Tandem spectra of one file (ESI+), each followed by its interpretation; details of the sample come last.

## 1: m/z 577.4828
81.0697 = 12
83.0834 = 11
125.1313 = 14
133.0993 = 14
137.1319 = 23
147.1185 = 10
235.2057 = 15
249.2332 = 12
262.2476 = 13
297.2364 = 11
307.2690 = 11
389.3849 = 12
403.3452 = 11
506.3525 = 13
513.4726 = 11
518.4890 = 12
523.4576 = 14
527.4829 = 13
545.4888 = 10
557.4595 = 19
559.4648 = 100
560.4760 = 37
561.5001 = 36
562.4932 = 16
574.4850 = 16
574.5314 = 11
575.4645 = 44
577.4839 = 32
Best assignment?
Best ion formula, uncertain: C36H65O5+. RT = 11.9 min

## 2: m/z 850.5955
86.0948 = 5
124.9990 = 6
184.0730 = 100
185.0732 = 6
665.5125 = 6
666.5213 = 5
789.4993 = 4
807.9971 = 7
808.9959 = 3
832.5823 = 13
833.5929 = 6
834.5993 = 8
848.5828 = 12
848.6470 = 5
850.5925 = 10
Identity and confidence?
Probably PC 40:6;O, C48H84NO9P, as [M+H]+. RT = 12.2 min.
Peaks: 124.9990: C2H6O4P+ | 184.0730: C5H15NO4P+ | 665.5125: C43H69O5+ | 832.5823: C48H83NO8P+ loss of H2O | 850.5925: C48H85NO9P+ precursor

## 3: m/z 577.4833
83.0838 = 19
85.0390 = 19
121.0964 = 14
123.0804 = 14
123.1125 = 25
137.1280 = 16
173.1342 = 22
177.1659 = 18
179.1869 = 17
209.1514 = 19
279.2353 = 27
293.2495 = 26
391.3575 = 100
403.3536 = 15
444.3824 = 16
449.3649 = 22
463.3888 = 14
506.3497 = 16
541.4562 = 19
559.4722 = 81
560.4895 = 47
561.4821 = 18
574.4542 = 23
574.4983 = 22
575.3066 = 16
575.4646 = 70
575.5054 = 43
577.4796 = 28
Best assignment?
Best ion formula, uncertain: C36H65O5+. RT = 11.9 min

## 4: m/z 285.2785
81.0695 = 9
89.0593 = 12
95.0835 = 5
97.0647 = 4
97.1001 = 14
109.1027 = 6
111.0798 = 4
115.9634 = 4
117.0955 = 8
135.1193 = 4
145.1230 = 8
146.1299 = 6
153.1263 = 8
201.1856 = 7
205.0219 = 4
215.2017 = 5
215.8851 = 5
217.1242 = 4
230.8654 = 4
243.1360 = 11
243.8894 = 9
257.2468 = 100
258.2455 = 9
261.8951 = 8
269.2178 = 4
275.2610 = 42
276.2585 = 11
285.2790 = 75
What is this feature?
[M+H]+ of C18H36O2; a weak lead is ethyl hexadecanoate, CCCCCCCCCCCCCCCC(=O)OCC or something close to it. RT = 12.0 min.
Peaks: 81.0695: C6H9+ | 97.0647: C6H9O+ | 97.1001: C7H13+ | 153.1263: C10H17O+ | 257.2468: C16H33O2+ loss of C2H4 | 285.2790: C18H37O2+ precursor
Ranked candidates for C18H36O2 [M+H]+: ethyl hexadecanoate, CCCCCCCCCCCCCCCC(=O)OCC: 56% | stearic acid, CCCCCCCCCCCCCCCCCC(=O)O: 13% | not listed: 31%

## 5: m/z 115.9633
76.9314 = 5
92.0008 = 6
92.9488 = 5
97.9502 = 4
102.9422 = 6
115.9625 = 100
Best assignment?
Likely inorganic or metal-containing ion. RT = 11.8 min

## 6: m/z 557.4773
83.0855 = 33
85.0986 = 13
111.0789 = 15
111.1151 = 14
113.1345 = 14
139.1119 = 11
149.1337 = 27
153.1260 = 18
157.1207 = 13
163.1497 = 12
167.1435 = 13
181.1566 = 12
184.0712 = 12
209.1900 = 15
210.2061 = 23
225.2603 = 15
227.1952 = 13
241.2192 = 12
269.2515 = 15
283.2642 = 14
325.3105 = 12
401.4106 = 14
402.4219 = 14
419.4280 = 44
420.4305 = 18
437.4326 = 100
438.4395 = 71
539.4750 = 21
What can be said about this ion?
Best ion formula, uncertain: C33H65O6+. RT = 12.0 min

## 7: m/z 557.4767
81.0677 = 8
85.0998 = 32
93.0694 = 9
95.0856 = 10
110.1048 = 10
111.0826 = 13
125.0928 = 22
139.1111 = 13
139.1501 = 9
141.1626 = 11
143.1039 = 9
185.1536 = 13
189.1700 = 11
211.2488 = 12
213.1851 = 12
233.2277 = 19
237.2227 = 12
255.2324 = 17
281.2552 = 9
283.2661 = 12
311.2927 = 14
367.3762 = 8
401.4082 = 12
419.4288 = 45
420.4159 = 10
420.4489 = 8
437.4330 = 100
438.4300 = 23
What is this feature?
Best ion formula, uncertain: C33H65O6+. RT = 11.9 min

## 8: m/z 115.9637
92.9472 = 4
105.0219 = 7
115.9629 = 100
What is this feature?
Likely inorganic or metal-containing ion. This scan alone may not settle the call. RT = 11.9 min

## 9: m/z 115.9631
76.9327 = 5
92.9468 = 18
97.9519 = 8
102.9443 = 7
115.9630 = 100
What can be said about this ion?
Likely inorganic or metal-containing ion. RT = 11.9 min

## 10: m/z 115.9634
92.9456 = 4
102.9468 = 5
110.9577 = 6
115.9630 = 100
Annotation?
Likely inorganic or metal-containing ion. This scan alone may not settle the call. RT = 11.8 min

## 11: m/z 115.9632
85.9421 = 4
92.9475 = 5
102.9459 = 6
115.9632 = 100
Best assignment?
Likely inorganic or metal-containing ion. This scan alone may not settle the call. RT = 11.7 min

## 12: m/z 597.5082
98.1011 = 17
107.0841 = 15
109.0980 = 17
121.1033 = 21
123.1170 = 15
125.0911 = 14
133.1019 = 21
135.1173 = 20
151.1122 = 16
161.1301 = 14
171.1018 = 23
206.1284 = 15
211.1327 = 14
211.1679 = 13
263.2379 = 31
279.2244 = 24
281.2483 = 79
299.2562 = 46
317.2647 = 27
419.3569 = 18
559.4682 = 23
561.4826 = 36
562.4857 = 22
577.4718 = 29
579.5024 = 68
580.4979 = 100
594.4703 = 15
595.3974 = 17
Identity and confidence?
Best ion formula, uncertain: C36H69O6+. RT = 11.7 min

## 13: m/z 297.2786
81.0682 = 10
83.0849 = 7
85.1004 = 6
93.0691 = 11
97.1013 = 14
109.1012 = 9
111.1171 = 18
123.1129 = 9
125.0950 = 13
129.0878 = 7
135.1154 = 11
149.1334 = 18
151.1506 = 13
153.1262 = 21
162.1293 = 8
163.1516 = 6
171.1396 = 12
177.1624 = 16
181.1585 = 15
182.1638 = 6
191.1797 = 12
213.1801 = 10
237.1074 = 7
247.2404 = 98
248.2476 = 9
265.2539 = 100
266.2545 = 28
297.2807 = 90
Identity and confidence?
Fragments with one fitting formula: 111.1171 C8H15+, 109.1012 C8H13+, 97.1013 C7H13+, 93.0691 C7H9+, 85.1004 C6H13+, 83.0849 C6H11+. No confident formula. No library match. RT = 11.8 min

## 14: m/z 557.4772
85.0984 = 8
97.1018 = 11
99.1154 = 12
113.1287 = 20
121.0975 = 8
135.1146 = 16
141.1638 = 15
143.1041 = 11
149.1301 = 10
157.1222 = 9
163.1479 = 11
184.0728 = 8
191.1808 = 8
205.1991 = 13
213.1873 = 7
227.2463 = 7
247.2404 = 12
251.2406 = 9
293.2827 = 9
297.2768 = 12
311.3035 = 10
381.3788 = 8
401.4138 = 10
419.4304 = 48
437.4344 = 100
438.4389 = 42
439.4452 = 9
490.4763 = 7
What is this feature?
Fragments with one fitting formula: 163.1479 C12H19+, 157.1222 C9H17O2+, 141.1638 C10H21+. No confident formula. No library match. RT = 12.0 min

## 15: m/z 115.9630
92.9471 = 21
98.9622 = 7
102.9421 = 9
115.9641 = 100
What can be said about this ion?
Likely inorganic or metal-containing ion. RT = 12.2 min

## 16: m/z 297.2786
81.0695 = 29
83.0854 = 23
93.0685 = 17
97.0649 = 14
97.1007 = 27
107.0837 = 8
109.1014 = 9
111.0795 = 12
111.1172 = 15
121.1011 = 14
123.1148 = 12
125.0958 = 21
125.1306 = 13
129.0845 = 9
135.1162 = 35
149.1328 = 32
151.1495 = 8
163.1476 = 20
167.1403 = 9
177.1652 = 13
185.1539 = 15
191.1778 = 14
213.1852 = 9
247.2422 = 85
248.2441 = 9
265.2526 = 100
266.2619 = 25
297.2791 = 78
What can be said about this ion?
Ion C19H37O2+, likely [M+H]+ of C19H36O2; structure open. RT = 11.8 min.
Peaks: 81.0695: C6H9+ | 83.0854: C6H11+ | 93.0685: C7H9+ | 97.0649: C6H9O+ | 97.1007: C7H13+ | 109.1014: C8H13+ | 111.0795: C7H11O+ | 111.1172: C8H15+ | 121.1011: C9H13+ | 125.0958: C8H13O+ | 135.1162: C10H15+ | 149.1328: C11H17+ | 163.1476: C12H19+ | 247.2422: C18H31+ loss of CH6O2 | 265.2526: C18H33O+ loss of CH4O | 297.2791: C19H37O2+ precursor

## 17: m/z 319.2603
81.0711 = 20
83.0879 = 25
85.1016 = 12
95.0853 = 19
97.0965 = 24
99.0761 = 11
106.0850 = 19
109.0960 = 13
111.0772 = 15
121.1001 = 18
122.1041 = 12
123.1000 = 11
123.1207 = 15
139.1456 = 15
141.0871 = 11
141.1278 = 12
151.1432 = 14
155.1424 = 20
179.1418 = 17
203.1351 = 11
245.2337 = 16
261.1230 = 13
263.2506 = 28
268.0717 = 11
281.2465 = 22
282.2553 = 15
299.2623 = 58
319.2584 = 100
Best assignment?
The ion is C19H36NaO2+. This ion alone may not settle the call. RT = 11.8 min

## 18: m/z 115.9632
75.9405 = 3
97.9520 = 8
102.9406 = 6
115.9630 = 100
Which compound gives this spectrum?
Likely inorganic or metal-containing ion. This scan alone may not settle the call. RT = 11.9 min

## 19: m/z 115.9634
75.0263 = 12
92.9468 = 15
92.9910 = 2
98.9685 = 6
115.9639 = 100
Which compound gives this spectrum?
Likely inorganic or metal-containing ion. This scan alone may not settle the call. RT = 11.7 min

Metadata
Organism or sample type: Homo sapiens
Mass spectrometer: maXis 4G
Preparation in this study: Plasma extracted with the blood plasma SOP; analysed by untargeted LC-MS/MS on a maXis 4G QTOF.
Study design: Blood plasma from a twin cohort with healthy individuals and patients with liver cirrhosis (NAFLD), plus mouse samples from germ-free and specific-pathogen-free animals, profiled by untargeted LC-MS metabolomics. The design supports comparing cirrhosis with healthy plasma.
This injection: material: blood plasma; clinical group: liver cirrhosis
Title: Nobel twin study blood plasma
Tags: blood, serum, twins, NAFLD, Cirrhosis
